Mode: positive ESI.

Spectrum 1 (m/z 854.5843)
  93.0704 (5%) C7H9+
  117.0918 (7%) C6H13O2+
  121.0650 (34%) C8H9O+
  131.0700 (6%) C6H11O3+
  133.0862 (94%) C6H13O3+
  135.0804 (8%) C9H11O+
  136.9548 (3%)
  147.0806 (28%) C10H11O+
  149.0965 (14%) C10H13O+
  149.1309 (4%)
  163.1115 (11%) C11H15O+
  165.0914 (16%) C10H13O2+
  177.1134 (7%) C8H17O4+
  177.1274 (7%) C12H17O+
  193.1205 (4%)
  209.1176 (5%) C12H17O3+
  247.2059 (100%) C17H27O+
  273.2202 (5%)
  284.3192 (3%)
  289.2510 (5%)
  291.2325 (48%) C19H31O2+
  299.0938 (3%)
  353.6960 (3%)
  357.3431 (3%)
  375.1591 (5%) C24H23O4+
  459.6632 (3%)
  551.6347 (4%)
  814.2151 (3%)
Which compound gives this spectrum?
Tentatively CCCCCCCCCc1ccc(OCCOCCOCCOCCOCCOCCOCCOCCOCCOCCOCCOCCOCCOCCO)cc1 or a related isomer (C43H80O15, [M+NH4]+). Likely class: Phenol ethers. Confidence 0.51. Elutes at 13.9 min.
Ranked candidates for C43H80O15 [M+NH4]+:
0.11 CCCCCCCCCc1ccc(OCCOCCOCCOCCOCCOCCOCCOCCOCCOCCOCCOCCOCCOCCO)cc1
0.04 CCC(C)CCC(CC)c1ccc(OCCOCCOCCOCCOCCOCCOCCOCCOCCOCCOCCOCCOCCOCCO)cc1
0.03 CCCCCCC(C)(C)c1ccc(OCCOCCOCCOCCOCCOCCOCCOCCOCCOCCOCCOCCOCCOCCO)cc1
0.82 not listed

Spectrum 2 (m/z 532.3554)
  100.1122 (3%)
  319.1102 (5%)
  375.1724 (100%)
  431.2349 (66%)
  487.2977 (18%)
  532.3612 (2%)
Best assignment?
Candidate ion formulas, none certain: C31H51NO4P+ (80% of fragment height). Mass differences fit C2H7N to 487.2977. Elutes at 10.1 min.

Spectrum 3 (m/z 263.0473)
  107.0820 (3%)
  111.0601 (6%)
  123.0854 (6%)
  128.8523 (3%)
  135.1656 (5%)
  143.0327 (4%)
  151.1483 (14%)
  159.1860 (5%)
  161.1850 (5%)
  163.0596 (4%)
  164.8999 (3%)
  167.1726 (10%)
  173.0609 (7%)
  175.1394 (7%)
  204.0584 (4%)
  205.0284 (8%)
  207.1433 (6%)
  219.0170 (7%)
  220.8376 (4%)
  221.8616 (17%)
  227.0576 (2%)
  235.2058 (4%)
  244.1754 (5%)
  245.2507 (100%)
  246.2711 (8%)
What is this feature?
Unassigned. Elutes at 12.9 min.

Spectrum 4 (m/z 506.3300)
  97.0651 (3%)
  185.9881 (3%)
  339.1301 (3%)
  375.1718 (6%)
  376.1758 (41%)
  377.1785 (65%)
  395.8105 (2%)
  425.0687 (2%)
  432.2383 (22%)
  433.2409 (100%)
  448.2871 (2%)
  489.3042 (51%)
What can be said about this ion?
Candidate ion formulas, none certain: C29H48NO4S+ (57% of fragment height); C23H49NNaO9+ (60% of fragment height). Under C29H48NO4S+: assigned ions: 489.3042 C29H45O4S+, 433.2409 C25H37O4S+, 377.1785 C21H29O4S+. Mass differences fit NH3 to 489.3042. Elutes at 11.9 min.

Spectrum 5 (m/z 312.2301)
  98.9844 (100%) H4O4P+
  106.8700 (7%)
  123.8525 (5%)
  132.0784 (5%)
  155.0470 (11%) C4H12O4P+ (loss of C10H23N)
  164.1248 (6%)
  175.1775 (7%)
  185.1196 (5%)
  194.0406 (6%)
  196.1282 (7%)
  218.1340 (6%)
  227.2022 (7%)
  234.2417 (6%)
  235.2413 (6%)
  240.9075 (6%)
  284.2958 (9%)
  301.2408 (6%)
Which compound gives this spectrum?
Tentative composition C14H35NO4P+. A better scan would help confirm this. Confidence 0.70. Elutes at 12.0 min.

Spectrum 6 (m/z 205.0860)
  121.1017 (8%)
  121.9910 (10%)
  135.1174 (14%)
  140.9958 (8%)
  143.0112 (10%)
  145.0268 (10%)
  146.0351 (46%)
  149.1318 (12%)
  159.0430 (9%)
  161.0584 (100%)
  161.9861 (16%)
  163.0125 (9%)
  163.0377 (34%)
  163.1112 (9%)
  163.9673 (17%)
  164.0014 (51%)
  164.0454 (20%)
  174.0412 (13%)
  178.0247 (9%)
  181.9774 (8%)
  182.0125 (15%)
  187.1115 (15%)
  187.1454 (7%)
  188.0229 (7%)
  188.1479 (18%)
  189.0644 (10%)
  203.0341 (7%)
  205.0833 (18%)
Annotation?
Tentative composition C12H13O3+. This spectrum alone may not be enough to confirm it. Elutes at 9.5 min.

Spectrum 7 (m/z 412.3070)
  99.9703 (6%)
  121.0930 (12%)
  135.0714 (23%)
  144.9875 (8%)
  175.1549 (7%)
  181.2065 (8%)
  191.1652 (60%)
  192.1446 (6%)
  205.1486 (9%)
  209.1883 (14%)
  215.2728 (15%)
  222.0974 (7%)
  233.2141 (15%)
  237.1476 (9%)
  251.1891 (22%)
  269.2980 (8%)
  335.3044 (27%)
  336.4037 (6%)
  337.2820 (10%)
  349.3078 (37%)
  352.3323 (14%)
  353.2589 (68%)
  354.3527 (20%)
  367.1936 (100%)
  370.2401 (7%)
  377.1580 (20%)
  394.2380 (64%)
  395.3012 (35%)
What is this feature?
The ion is C23H42NO5+. A better scan would help confirm this. Elutes at 9.7 min.

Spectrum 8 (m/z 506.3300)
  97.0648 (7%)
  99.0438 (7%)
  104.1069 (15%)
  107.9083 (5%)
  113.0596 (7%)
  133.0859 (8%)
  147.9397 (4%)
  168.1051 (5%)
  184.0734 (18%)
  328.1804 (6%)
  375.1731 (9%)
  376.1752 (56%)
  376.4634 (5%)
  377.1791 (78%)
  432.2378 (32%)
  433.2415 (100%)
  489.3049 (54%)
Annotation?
Mass differences fit NH3 to 489.3049. Small ions: 104.1069 C5H14NO+. Elutes at 12.9 min.

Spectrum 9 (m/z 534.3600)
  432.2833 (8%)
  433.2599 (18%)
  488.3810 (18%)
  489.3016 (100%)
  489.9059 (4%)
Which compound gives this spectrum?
Candidate ion formulas, none certain: C34H48NO4+ (66% of fragment height). Mass differences fit C2H7N to 489.3016. Elutes at 13.7 min.

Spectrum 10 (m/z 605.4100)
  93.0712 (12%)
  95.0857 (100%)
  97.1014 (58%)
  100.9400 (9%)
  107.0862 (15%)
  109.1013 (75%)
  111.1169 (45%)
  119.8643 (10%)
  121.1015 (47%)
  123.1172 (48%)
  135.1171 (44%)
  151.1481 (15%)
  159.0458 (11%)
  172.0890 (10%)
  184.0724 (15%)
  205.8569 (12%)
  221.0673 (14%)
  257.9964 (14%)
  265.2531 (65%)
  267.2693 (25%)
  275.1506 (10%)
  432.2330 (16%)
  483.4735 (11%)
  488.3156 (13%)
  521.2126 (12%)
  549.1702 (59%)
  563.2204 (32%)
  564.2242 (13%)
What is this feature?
Small ions: 151.1481 C11H19+, 135.1171 C10H15+, 123.1172 C9H15+, 121.1015 C9H13+, 111.1169 C8H15+, 109.1013 C8H13+, 107.0862 C8H11+, 97.1014 C7H13+, 95.0857 C7H11+. Elutes at 14.1 min.

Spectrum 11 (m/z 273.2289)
  98.0967 (7%) C6H12N+ (loss of C7H17N3O2)
  110.0968 (4%)
  112.1124 (6%) C7H14N+ (loss of C6H15N3O2)
  116.0708 (27%) C5H10NO2+ (loss of C8H19N3)
  116.9681 (8%)
  127.1231 (9%) C7H15N2+ (loss of C6H14N2O2)
  129.1387 (9%) C7H17N2+ (loss of C6H12N2O2)
  130.0863 (5%) C6H12NO2+ (loss of C7H17N3)
  141.1387 (7%) C8H17N2+ (loss of C5H12N2O2)
  185.1285 (100%) C9H17N2O2+ (loss of C4H12N2)
  187.1442 (19%) C9H19N2O2+ (loss of C4H10N2)
  199.1442 (10%) C10H19N2O2+ (loss of C3H10N2)
  230.1863 (4%)
  244.2024 (2%)
  255.1746 (6%)
  273.2289 (7%) C13H29N4O2+ (precursor)
Identity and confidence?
Likely formula C13H28N4O2 ([M+H]+, ion C13H29N4O2+). Confidence 0.70. Elutes at 10.2 min.

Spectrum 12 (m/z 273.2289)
  98.0967 (3%)
  110.0966 (2%)
  112.1123 (3%)
  116.0708 (11%) C5H10NO2+ (loss of C8H19N3)
  116.9681 (3%)
  127.1232 (9%) C7H15N2+ (loss of C6H14N2O2)
  129.1387 (7%) C7H17N2+ (loss of C6H12N2O2)
  141.1388 (9%) C8H17N2+ (loss of C5H12N2O2)
  185.1285 (100%) C9H17N2O2+ (loss of C4H12N2)
  187.1442 (13%) C9H19N2O2+ (loss of C4H10N2)
  199.1442 (7%) C10H19N2O2+ (loss of C3H10N2)
  204.1705 (3%)
  230.1864 (5%) C11H24N3O2+ (loss of C2H5N)
  244.2019 (2%)
  255.1742 (2%)
  256.2019 (3%)
  273.2289 (22%) C13H29N4O2+ (precursor)
Identity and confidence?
Likely formula C13H28N4O2 ([M+H]+, ion C13H29N4O2+). Confidence 0.70. Elutes at 13.2 min.

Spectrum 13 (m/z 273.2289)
  98.0967 (4%)
  110.0967 (2%)
  112.1123 (3%)
  116.0708 (12%) C5H10NO2+ (loss of C8H19N3)
  116.9682 (2%)
  127.1232 (9%) C7H15N2+ (loss of C6H14N2O2)
  129.1389 (7%) C7H17N2+ (loss of C6H12N2O2)
  141.1388 (9%) C8H17N2+ (loss of C5H12N2O2)
  185.1286 (100%) C9H17N2O2+ (loss of C4H12N2)
  187.1443 (13%) C9H19N2O2+ (loss of C4H10N2)
  199.1442 (7%) C10H19N2O2+ (loss of C3H10N2)
  204.1707 (3%)
  230.1866 (5%) C11H24N3O2+ (loss of C2H5N)
  244.2022 (3%)
  256.2022 (3%)
  273.2291 (24%) C13H29N4O2+ (precursor)
What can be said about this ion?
Likely formula C13H28N4O2 ([M+H]+, ion C13H29N4O2+). Confidence 0.70. Elutes at 14.9 min.

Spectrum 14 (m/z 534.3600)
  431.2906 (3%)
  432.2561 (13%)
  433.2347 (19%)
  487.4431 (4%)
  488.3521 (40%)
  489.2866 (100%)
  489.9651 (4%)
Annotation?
Candidate ion formulas, none certain: C34H48NO4+ (66% of fragment height). Elutes at 11.6 min.

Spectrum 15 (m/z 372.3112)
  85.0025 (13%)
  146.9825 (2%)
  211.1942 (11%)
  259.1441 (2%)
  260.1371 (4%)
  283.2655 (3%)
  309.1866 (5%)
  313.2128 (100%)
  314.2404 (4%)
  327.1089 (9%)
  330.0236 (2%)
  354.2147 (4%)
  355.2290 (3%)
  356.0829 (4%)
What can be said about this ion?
The ion is C21H42NO4+. A better scan would help confirm this. Much of the strong signal is not assigned to this ion. Elutes at 12.7 min.

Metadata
Organism: Mus musculus
Mass spectrometer: LTQ Orbitrap Velos
Preparation in this study: MPLEx chloroform/methanol extraction of homogenized lung; lipid (organic) phase analyzed by LC-MS/MS on LTQ Orbitrap Velos, positive mode.
Material: lung
Time: 2 days
Method: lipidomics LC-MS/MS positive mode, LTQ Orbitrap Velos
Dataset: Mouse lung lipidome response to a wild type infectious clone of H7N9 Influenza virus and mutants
